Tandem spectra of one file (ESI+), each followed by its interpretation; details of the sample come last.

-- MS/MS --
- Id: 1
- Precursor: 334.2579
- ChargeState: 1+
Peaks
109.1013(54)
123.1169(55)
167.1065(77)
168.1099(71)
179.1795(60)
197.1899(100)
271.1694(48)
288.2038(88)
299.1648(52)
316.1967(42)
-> By mass alone: 123.1169 C9H15+, 109.1013 C8H13+. No confident formula. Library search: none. tR 1086 s.

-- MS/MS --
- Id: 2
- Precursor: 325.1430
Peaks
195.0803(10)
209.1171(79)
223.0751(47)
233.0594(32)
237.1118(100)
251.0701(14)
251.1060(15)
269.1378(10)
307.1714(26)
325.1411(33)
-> Probably not a sample metabolite as such: calcium adduct ion, CaC14H25N2O4+. tR 1098 s.

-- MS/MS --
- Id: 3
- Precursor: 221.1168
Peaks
119.0855(11) <C9H11+>
133.1011(10) <C10H13+ (C3H4O3 lost)>
137.0597(18) <C8H9O2+ (C5H8O lost)>
147.1167(12) <C11H15+ (C2H2O3 lost)>
161.1324(35)
165.0546(28) <C9H9O3+ (C4H8 lost)>
175.1481(30)
193.1223(25) <C12H17O2+ (CO lost)>
203.1431(21)
221.1172(100) <C13H17O3+ precursor>
-> Ion formula probably C13H17O3+. tR 1082 s.

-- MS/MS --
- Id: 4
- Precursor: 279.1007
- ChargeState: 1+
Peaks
167.0855(14) <C13H11+>
179.0856(6) <C14H11+>
195.0805(32) <C14H11O+ (C4H4O2 lost)>
223.0752(100) <C15H11O2+ (C3H4O lost)>
233.0595(17) <C16H9O2+ (C2H6O lost)>
251.0700(29) <C16H11O3+ (C2H4 lost)>
261.1844(6)
-> Ion C18H15O3+, likely [M+H]+ of C18H14O3; structure open. tR 1097 s.
Ranked candidates: 2-ethoxy-3-phenylnaphthalene-1,4-dione, CCOC1=C(c2ccccc2)C(=O)c2ccccc2C1=O as [M+H]+: 0.49 | 2-ethoxy-6-phenylnaphthalene-1,4-dione, CCOC1=CC(=O)c2cc(-c3ccccc3)ccc2C1=O as [M+H]+: 0.07 | ethyl 2-[3-(2-hydroxyphenyl)prop-2-enoyl]benzoate, CCOC(=O)c1ccccc1C(=O)C=Cc1ccccc1O as [M+H-H2O]+: 0.04 | CCOC1=C(c2ccccc2)C(=O)C(=O)c2ccccc21 as [M+H]+ (in silico): 0.03 | other: 0.37

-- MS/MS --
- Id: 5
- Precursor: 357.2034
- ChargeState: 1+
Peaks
95.0856(3) <C7H11+>
109.1011(2) <C8H13+>
123.1167(2) <C9H15+>
297.1855(3) <C20H25O2+ (H5NaO2 lost)>
311.2002(3)
325.1817(3)
339.1945(8) <C20H28NaO3+ (H2O lost)>
339.2313(4)
343.1913(2)
357.2032(100) <C20H30NaO4+ precursor>
-> Ion C20H30NaO4+, likely [M+Na]+ of C20H30O4; structure open. tR 1097 s.

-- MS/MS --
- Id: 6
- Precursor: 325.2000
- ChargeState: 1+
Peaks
57.0700(7) <C4H9+>
181.0496(5) <C9H9O4+>
209.1171(78) <C12H17O3+>
237.1119(100) <C13H17O4+ (C5H12O lost)>
269.1379(9) <C14H21O5+ (C4H8 lost)>
279.1760(4)
307.1715(18)
-> Ion C18H29O5+, likely [M+H]+ of C18H28O5; structure open. A better scan would help confirm this. tR 1094 s.

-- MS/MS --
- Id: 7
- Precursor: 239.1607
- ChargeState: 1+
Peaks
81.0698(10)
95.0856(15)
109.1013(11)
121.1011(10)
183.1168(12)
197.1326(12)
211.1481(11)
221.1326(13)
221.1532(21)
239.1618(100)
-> No confident formula. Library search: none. tR 1088 s.

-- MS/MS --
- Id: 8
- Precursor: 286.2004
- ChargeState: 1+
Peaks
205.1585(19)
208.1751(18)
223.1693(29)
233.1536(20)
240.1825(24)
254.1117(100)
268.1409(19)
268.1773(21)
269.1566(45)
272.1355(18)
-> Ion C15H28NO4+, likely [M+NH4]+ of C15H24O4; structure open. tR 1096 s.

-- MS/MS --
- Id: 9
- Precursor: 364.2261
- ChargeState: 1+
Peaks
208.9136(4)
217.1095(6)
244.1329(76) <C15H18NO2+>
258.1483(35) <C16H20NO2+>
272.1642(5) <C17H22NO2+ (C7H8 lost)>
273.1719(94) <C17H23NO2+•>
308.1640(71) <C20H22NO2+ (C4H8 lost)>
364.2270(100) <C24H30NO2+ precursor>
-> Ion C24H30NO2+, likely [M+H]+ of C24H29NO2; structure open. tR 1093 s.

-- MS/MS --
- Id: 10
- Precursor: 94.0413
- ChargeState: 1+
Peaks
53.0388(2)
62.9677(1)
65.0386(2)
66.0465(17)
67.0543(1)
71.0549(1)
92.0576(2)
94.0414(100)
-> Losses from the precursor: CO to 66.0465. By mass alone: 65.0386 C5H5+, 53.0388 C4H5+. No confident formula. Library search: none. tR 1084 s.

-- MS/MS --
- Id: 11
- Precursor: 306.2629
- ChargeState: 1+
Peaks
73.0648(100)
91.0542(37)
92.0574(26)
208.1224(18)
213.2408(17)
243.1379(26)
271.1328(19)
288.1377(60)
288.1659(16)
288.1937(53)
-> Ion formula probably C16H36NO4+. A better scan would help confirm this. tR 1084 s.

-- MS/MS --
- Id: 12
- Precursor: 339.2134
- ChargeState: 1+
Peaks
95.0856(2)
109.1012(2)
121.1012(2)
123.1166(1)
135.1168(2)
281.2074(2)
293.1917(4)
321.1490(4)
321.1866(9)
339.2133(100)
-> By mass alone: 135.1168 C10H15+, 123.1166 C9H15+, 121.1012 C9H13+, 109.1012 C8H13+, 95.0856 C7H11+. No confident formula. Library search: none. tR 1081 s.

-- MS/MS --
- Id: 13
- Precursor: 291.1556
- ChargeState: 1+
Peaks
95.0856(12) <C7H11+>
109.1011(10) <C8H13+>
121.1010(9) <C9H13+>
135.1167(9) <C10H15+>
231.1740(10)
245.1728(12)
245.1898(15)
273.1472(10) <C15H22NaO3+ (H2O lost)>
273.1844(31)
291.1565(100) <C15H24NaO4+ precursor>
-> Ion C15H24NaO4+, likely [M+Na]+ of C15H24O4; structure open. A better scan would help confirm this. tR 1091 s.

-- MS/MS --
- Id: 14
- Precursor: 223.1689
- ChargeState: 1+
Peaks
95.0855(16) <C7H11+>
107.0855(16) <C8H11+>
149.1325(20) <C11H17+ (C3H6O2 lost)>
163.1481(58) <C12H19+ (C2H4O2 lost)>
167.0855(100)
177.1637(45) <C13H21+ (CH2O2 lost)>
195.0805(87)
205.1223(31)
205.1586(32) <C14H21O+ (H2O lost)>
223.1690(43) <C14H23O2+ precursor>
-> Ion formula probably C14H23O2+. tR 1098 s.

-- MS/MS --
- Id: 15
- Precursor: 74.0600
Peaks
56.0497(25) <C3H6N+ (H2O lost)>
57.0336(8) <C3H5O+ (NH3 lost)>
57.0701(3)
74.0601(100) <C3H8NO+ precursor>
-> Ion C3H8NO+, likely [M+H]+ of C3H7NO; structure open. tR 1089 s.
Ranked candidates for C3H7NO [M+H]+: Aminoacetone, CC(=O)CN: 0.32 | other: 0.68

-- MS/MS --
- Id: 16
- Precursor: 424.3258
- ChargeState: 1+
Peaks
57.0337(100) <C3H5O+>
59.0493(31) <C3H7O+>
81.0699(6) <C6H9+>
99.0805(24) <C6H11O+>
101.0961(5) <C6H13O+>
115.0753(17) <C6H11O2+>
117.0910(8) <C6H13O2+>
157.1223(34) <C9H17O2+>
-> [M+NH4]+ of C21H42O7; best candidate, uncertain: C=CCOCC(C)OCC(C)OCC(C)OCC(C)OCC(C)OCC(C)O. Likely class: Organooxygen compounds. tR 1085 s.
Ranked candidates for C21H42O7 [M+NH4]+: C=CCOCC(C)OCC(C)OCC(C)OCC(C)OCC(C)OCC(C)O: 0.62 | C=CCOC(C)COC(C)COC(C)COC(C)COC(C)COC(C)CO (in silico): 0.03 | other: 0.35

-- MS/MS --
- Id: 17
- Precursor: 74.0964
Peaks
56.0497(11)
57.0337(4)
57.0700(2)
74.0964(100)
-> Ion formula probably C4H12N+. tR 1089 s.

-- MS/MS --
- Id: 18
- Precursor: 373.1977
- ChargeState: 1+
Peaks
95.0855(2) <C7H11+>
107.0856(1) <C8H11+>
121.1013(1) <C9H13+>
311.1973(2) <C19H28NaO2+ (CH2O3 lost)>
327.1956(1)
329.2092(1) <C19H30NaO3+ (CO2 lost)>
337.2169(1)
355.1892(6) <C20H28NaO4+ (H2O lost)>
355.2262(2)
373.1984(100) <C20H30NaO5+ precursor>
-> Ion formula probably C20H30NaO5+. tR 1085 s.

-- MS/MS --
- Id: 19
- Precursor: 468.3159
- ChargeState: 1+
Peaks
57.0336(28) <C3H5O+>
59.0493(44) <C3H7O+>
83.0855(8) <C6H11+>
97.1012(21) <C7H13+>
99.0804(8) <C6H11O+>
117.0546(51) <C5H9O3+>
117.0909(12) <C6H13O2+>
125.0961(68) <C8H13O+>
143.1067(100) <C8H15O2+>
157.1222(11) <C9H17O2+>
-> Ion C22H46NO9+, likely [M+NH4]+ of C22H42O9; structure open. tR 1088 s.

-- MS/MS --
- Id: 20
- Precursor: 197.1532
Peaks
57.0701(40) <C4H9+>
69.0699(29) <C5H9+>
83.0855(29) <C6H11+>
95.0856(23) <C7H11+>
123.1167(23) <C9H15+ (C3H6O2 lost)>
137.1324(22) <C10H17+ (C2H4O2 lost)>
141.0546(100)
151.1482(22) <C11H19+ (CH2O2 lost)>
179.1067(53)
197.1535(22) <C12H21O2+ precursor>
-> The ion is C12H21O2+. tR 1086 s.

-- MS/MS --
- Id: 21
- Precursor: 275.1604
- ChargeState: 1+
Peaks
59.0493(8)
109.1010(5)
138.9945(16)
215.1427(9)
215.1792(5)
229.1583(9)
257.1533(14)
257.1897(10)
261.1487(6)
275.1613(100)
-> By mass alone: 109.1010 C8H13+, 59.0493 C3H7O+. No confident formula. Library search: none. tR 1085 s.

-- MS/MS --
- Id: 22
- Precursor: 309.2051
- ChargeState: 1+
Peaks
59.0493(39) <C3H7O+>
95.0855(34) <C7H11+>
115.0390(53) <C5H7O3+>
193.1224(73) <C12H17O2+>
221.1173(35) <C13H17O3+ (C5H12O lost)>
249.1847(41) <C16H25O2+ (C2H4O2 lost)>
291.1381(61)
291.1747(38)
291.1949(45) <C18H27O3+ (H2O lost)>
309.2042(100) <C18H29O4+ precursor>
-> Ion formula probably C18H29O4+. tR 1097 s.

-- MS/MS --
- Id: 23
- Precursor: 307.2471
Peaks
57.0700(12) <C4H9+>
59.0493(100) <C3H7O+>
95.0855(11) <C7H11+>
109.1013(9) <C8H13+>
115.1118(7) <C7H15O+>
261.1843(10)
275.1621(7)
289.1230(8)
289.1787(18)
289.2153(13)
-> Ion C16H35O5+, likely [M+H]+ of C16H34O5; structure open. tR 1093 s.
Ranked candidates for C16H34O5 [M+H]+: 3-[3-[3-(3-butoxypropoxy)propoxy]propoxy]propan-1-ol, CCCCOCCCOCCCOCCCOCCCO: 0.38 | 2-[2-[2-(2-butoxypropoxy)propoxy]propoxy]propan-1-ol, CCCCOC(C)COC(C)COC(C)COC(C)CO: 0.13 | other: 0.49

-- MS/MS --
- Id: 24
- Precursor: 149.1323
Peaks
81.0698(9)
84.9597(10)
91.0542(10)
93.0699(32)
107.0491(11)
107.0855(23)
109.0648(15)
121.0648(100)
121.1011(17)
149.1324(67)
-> The ion is C11H17+. A better scan would help confirm this. tR 1092 s.

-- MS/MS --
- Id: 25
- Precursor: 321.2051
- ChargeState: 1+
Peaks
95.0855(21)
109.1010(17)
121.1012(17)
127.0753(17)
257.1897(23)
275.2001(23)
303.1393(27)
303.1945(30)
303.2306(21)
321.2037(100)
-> Losses from the precursor: H2O to 303.1945, CH2O2 to 275.2001, CH2O2 + H2O to 257.1897. By mass alone: 127.0753 C7H11O2+, 121.1012 C9H13+, 109.1010 C8H13+, 95.0855 C7H11+. No confident formula. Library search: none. tR 1098 s.

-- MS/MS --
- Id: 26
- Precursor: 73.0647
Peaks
55.0544(100) <C4H7+ (H2O lost)>
73.0648(66) <C4H9O+ precursor>
-> Ion C4H9O+, likely [M+H]+ of C4H8O; structure open. Likely class: Organooxygen compounds. tR 1096 s.
Ranked candidates for C4H8O [M+H]+: Butanone, CCC(C)=O: 0.47 | 2-methylpropanal, CC(C)C=O: 0.11 | other: 0.42

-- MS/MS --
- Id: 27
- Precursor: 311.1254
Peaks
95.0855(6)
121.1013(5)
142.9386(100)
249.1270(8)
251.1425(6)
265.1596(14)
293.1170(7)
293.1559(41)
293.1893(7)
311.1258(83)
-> Ion formula probably C17H20NaO4+. This ion alone may not settle the call. tR 1081 s.

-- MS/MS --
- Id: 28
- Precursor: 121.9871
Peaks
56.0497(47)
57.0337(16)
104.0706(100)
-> Likely inorganic or metal-containing ion. A better scan would help confirm this. tR 1082 s.

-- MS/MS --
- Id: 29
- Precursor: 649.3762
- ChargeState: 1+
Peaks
505.3345(17) <C24H50NaO9+>
577.3557(100)
649.3738(100) <C30H58NaO13+ precursor>
-> Ion formula probably C30H58NaO13+. tR 1095 s.

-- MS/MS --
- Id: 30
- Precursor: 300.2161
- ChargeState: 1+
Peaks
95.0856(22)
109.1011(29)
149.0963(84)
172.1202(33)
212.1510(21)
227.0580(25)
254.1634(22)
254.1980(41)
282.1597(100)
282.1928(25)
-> The ion is C16H30NO4+. A better scan would help confirm this. tR 1088 s.

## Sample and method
Instrument: Q Exactive HF
Extract: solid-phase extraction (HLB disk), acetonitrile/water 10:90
Method: LC-HRMS Q Exactive HF, positive mode
Setting: river, Luxembourg monitoring
Material: river surface water
Data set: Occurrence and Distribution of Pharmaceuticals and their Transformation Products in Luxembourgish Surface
